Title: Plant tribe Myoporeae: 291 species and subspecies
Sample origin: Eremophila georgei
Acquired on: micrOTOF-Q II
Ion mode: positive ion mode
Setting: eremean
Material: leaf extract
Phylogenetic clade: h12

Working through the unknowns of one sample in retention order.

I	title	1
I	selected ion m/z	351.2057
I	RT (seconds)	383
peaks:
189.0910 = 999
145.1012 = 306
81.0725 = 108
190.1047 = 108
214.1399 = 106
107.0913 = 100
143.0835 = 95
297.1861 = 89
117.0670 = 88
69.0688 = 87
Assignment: Tentative composition C22H27N2O2+. (p = 0.63).
Peaks: m/z 69.0688 C5H9+ | m/z 117.0670 C4H9N2O2+ | m/z 143.0835 C11H11+ | m/z 145.1012 C11H13+ | m/z 189.0910 C12H13O2+ | m/z 297.1861 C20H25O2+

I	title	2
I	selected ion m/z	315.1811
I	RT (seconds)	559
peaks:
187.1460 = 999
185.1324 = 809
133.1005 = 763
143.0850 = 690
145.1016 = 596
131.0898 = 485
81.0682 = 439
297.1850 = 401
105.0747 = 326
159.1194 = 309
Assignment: Tentative composition C16H27O6+. (p = 0.59).
Peaks: m/z 81.0682 C6H9+ | m/z 133.1005 C10H13+ | m/z 143.0850 C11H11+ | m/z 145.1016 C11H13+ | m/z 185.1324 C14H17+ | m/z 187.1460 C14H19+

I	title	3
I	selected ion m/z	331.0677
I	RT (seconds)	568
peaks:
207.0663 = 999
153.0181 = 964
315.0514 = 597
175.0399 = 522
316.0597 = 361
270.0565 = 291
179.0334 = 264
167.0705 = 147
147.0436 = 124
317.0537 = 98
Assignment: Likely metal adduct ion. (p = 0.51)

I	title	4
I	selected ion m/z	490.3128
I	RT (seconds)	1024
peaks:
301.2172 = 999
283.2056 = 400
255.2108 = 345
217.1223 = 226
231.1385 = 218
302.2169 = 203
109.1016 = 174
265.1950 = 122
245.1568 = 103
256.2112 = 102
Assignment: Tentative composition C28H44NO6+. (p = 0.59).
Peaks: m/z 109.1016 C8H13+ | m/z 217.1223 C14H17O2+ | m/z 231.1385 C15H19O2+ | m/z 255.2108 C19H27+ | m/z 265.1950 C20H25+ | m/z 283.2056 C20H27O+ | m/z 301.2172 C20H29O2+

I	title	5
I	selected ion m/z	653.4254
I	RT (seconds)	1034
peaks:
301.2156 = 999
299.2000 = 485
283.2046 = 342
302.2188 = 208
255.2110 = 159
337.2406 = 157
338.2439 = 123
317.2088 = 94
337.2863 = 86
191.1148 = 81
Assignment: Tentative composition C36H61O10+. (p = 0.69).
Peaks: m/z 255.2110 C19H27+ | m/z 283.2046 C20H27O+ | m/z 299.2000 C20H27O2+ | m/z 301.2156 C20H29O2+ | m/z 317.2088 C20H29O3+ | m/z 337.2406 C20H33O4+ | m/z 337.2863 C25H37+

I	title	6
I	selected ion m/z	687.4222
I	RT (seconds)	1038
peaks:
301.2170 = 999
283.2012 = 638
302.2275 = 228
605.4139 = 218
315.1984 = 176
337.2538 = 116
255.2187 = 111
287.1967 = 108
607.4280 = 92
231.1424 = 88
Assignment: Tentative composition C36H64O10P+. (p = 0.80).
Peaks: m/z 283.2012 C13H32O4P+ | m/z 301.2170 C20H29O2+ | m/z 315.1984 C20H27O3+ | m/z 605.4139 C32H62O8P+

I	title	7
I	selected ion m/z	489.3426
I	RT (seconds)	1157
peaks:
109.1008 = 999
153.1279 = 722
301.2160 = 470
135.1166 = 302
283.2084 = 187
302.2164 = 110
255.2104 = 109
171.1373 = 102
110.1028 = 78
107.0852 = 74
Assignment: C26H49O8+; most likely C26H48O8 as [M+H]+. No structure assigned. (p = 0.73).
Peaks: m/z 107.0852 C8H11+ | m/z 109.1008 C8H13+ | m/z 135.1166 C10H15+ | m/z 153.1279 C10H17O+ | m/z 171.1373 C10H19O2+ | m/z 255.2104 C19H27+
